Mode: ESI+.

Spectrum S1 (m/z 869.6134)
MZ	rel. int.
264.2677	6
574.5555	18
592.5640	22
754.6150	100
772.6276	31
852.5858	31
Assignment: Composition C44H89N2O12S+; not identified further. Another ion of the same compound would help confirm this. Estimated probability 0.92. It comes off at 6.1 min.
Peaks:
  264.2677 C18H34N+
  574.5555 C38H72NO2+
  772.6276 C44H86NO9+ (loss of H3NO3S)
  852.5858 C44H86NO12S+ (loss of NH3)

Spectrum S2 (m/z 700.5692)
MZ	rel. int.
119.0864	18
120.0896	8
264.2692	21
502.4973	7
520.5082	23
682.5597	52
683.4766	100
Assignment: Ion formula probably C40H78NO8+. A better scan would help confirm this. Estimated probability 0.89. It comes off at 6.2 min.
Peaks:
  119.0864 C9H11+
  264.2692 C18H34N+
  502.4973 C34H64NO+
  520.5082 C34H66NO2+
  682.5597 C40H76NO7+ (loss of H2O)

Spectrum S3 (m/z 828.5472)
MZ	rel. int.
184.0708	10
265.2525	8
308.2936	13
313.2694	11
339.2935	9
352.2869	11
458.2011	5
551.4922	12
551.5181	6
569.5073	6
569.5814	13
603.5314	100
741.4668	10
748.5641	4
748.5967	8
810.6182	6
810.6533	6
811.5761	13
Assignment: Ion formula probably C48H79NO8P+. A better scan would help confirm this. Estimated probability 0.73. It comes off at 5.8 min.
Peaks:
  265.2525 C18H33O+
  352.2869 C21H38NO3+
  551.5181 C39H67O+

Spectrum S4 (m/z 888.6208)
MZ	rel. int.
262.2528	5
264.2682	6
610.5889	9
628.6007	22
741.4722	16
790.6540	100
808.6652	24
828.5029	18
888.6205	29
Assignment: Composition C48H90NO11S+; not identified further. It comes off at 6.3 min.

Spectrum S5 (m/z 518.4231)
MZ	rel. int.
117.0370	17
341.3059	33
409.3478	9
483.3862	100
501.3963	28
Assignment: Mass differences fit H2O + NH3 to 483.3862. Tentative formulas, best first: C29H60NO4S+ (score 0.58, explains 84%); C32H56NO4+ (score 0.42, explains 85%). Under C29H60NO4S+: fragments: 501.3963 C29H57O4S+, 483.3862 C29H55O3S+, 341.3059 C21H41O3+, 117.0370 C5H9OS+. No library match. It comes off at 5.8 min.

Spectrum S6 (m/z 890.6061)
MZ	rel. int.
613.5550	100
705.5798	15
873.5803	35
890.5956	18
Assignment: Tentatively the lipid PI O-38:4 (C47H85O12P, [M+NH4]+). A better scan would help confirm this. Estimated probability 0.68. It comes off at 6.2 min.
Peaks:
  613.5550 C41H73O3+
  705.5798 C40H82O7P+

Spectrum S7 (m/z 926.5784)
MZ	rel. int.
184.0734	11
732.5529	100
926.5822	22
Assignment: Tentatively the lipid SHexCer 42:3;O2 (C48H89NO11S, [M+K]+). Another ion of the same compound would help confirm this. Estimated probability 0.85. It comes off at 6.4 min.
Peaks:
  184.0734 C7H15KNO2+
  926.5822 precursor

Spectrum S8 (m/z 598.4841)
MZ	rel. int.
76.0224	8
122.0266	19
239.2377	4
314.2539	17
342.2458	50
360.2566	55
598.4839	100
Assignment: Ion formula probably C35H68NO4S+. Estimated probability 0.66. It comes off at 5.8 min.
Peaks:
  76.0224 C2H6NS+
  122.0266 C3H8NO2S+
  239.2377 C16H31O+
  314.2539 C18H36NOS+
  342.2458 C19H36NO2S+
  360.2566 C19H38NO3S+
  598.4839 precursor
Chance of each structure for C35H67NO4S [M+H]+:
  2-[di(hexadecanoyl)amino]-3-sulfanylpropanoic acid, CCCCCCCCCCCCCCCC(=O)N(C(=O)CCCCCCCCCCCCCCC)C(CS)C(=O)O (0.24)
  2-(hexadecanoylamino)-3-hexadecanoylsulfanylpropanoic acid, CCCCCCCCCCCCCCCC(=O)NC(CSC(=O)CCCCCCCCCCCCCCC)C(=O)O (0.13)
  something else (0.63)

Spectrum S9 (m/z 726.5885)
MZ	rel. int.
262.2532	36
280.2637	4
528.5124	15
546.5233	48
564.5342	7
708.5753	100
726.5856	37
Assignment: Tentatively the lipid HexCer 36:2;O2 (C42H79NO8, [M+H]+). Estimated probability 0.58. It comes off at 6.4 min.
Peaks:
  262.2532 C18H32N+
  280.2637 C18H34NO+
  546.5233 C36H68NO2+
  564.5342 C36H70NO3+
  708.5753 C42H78NO7+ (loss of H2O)
  726.5856 precursor

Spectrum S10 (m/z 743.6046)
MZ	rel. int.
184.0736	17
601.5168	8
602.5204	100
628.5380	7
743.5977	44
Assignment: Tentative formulas, best first: C42H84N2O6P+ (score 0.20, explains 90%). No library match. It comes off at 6.5 min.

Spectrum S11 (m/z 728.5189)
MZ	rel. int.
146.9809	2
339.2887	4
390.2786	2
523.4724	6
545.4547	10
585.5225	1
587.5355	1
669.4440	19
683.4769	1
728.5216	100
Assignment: Ion formula probably C38H76NNaO8P+. It comes off at 6.2 min.

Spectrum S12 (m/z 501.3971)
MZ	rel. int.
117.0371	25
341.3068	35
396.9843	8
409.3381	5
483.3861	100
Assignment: Tentative formulas, best first: C29H57O4S+ (score 0.63, explains 76%). The first would be C29H56O4S as [M+H]+. Under C29H57O4S+: peaks explained: 483.3861 C29H55O3S+, 341.3068 C21H41O3+, 117.0371 C5H9OS+. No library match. It comes off at 5.8 min.

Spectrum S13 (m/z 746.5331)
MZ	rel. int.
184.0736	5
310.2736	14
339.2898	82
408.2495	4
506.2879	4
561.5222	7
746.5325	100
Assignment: Tentatively the lipid PS O-34:2 (C40H76NO9P, [M+H]+). Estimated probability 0.53. It comes off at 6.1 min.
Peaks:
  184.0736 C5H15NO4P+
  310.2736 C19H36NO2+
  339.2898 C21H39O3+
  506.2879 C24H45NO8P+
  746.5325 precursor

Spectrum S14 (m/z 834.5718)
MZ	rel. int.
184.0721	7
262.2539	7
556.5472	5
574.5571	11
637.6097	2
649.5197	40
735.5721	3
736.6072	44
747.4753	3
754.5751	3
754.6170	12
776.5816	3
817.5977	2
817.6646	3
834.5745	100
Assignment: Ion formula probably C44H84NO11S+. Estimated probability 0.75. It comes off at 5.8 min.
Peaks:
  262.2539 C18H32N+
  574.5571 C38H72NO2+
  649.5197 C43H69O4+
  747.4753 C39H71O11S+ (loss of C5H13N)
  754.6170 C44H84NO8+ (loss of SO3)
  834.5745 precursor

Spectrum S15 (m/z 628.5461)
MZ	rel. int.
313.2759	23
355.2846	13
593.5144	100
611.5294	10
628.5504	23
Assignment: Ion formula probably C37H74NO6+. It comes off at 6.6 min.
Peaks:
  313.2759 C19H37O3+
  355.2846 C21H39O4+
  593.5144 C37H69O5+ (loss of H2O + NH3)
  611.5294 C37H71O6+ (loss of NH3)
  628.5504 precursor

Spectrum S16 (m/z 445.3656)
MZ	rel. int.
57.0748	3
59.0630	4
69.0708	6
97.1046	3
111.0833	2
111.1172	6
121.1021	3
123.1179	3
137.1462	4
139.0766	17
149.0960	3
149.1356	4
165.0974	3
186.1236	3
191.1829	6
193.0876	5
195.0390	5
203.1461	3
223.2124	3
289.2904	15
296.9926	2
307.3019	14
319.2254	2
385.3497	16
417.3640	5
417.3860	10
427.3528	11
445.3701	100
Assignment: Composition C29H49O3+; not identified further. A better scan would help confirm this. Estimated probability 0.96. It comes off at 6.0 min.
Peaks:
  69.0708 C5H9+
  111.1172 C8H15+
  121.1021 C9H13+
  123.1179 C9H15+
  139.0766 C8H11O2+
  149.0960 C10H13O+
  193.0876 C11H13O3+
  289.2904 C21H37+
  307.3019 C21H39O+
  385.3497 C27H45O+ (loss of C2H4O2)
  445.3701 precursor
Chance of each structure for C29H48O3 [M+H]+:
  CC(=CCC1=C(C)C(=O)C2(C)OC2(C)C1=O)CCCC(C)CCCC(C)CCCC(C)C (0.07)
  Cc1c(C)c2c(c(C=O)c1O)CCC(C)(CCCC(C)CCCC(C)CCCC(C)C)O2 (0.03)
  something else (0.90)

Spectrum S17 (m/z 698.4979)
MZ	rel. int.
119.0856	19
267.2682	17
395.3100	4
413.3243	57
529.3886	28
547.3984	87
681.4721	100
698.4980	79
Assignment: Ion formula probably C42H68NO7+. Estimated probability 0.64. It comes off at 6.0 min.
Peaks:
  119.0856 C9H11+
  267.2682 C18H35O+
  529.3886 C33H53O5+
  547.3984 C33H55O6+
  681.4721 C42H65O7+ (loss of NH3)
  698.4980 precursor
Chance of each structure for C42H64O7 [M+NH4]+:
  CCCCCCCCCCCCCCCCCC(=O)OCC(O)C1OC(c2ccc(C)c(C)c2)OC2COC(c3ccc(C)c(C)c3)OC21 (0.23)
  something else (0.77)

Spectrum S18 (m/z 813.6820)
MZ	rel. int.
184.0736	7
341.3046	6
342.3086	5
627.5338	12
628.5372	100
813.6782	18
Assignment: Ion formula probably C47H94N2O6P+. It comes off at 5.9 min.

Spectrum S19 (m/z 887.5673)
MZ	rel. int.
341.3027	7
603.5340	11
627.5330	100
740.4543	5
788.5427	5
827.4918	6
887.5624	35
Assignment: Tentatively the lipid PI 38:4 (C47H83O13P, [M+H]+). Estimated probability 0.64. It comes off at 5.9 min.
Peaks:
  603.5340 C39H71O4+
  627.5330 C41H71O4+
  887.5624 precursor

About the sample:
Organism or sample type: Mus musculus
Study design: Male mice of three strains (BKS, BL6, BTBR) with wild-type or db/+ or ob/+ genotypes were fed a control diet or a 54% lard high-fat diet for about 32 weeks. Lipidomics of sciatic nerve was used to find lipid changes linked to diet-induced peripheral neuropathy.
Strain: BTBR
Treatment: control diet
Time: 36 weeks of age
Genotype: ob/+ heterozygote
Method: QTOF positive mode
Material: sciatic nerve
Title: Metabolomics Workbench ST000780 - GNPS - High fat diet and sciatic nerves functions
Keywords: Metabolomics Workbench, ST000780, MS analysis
Repository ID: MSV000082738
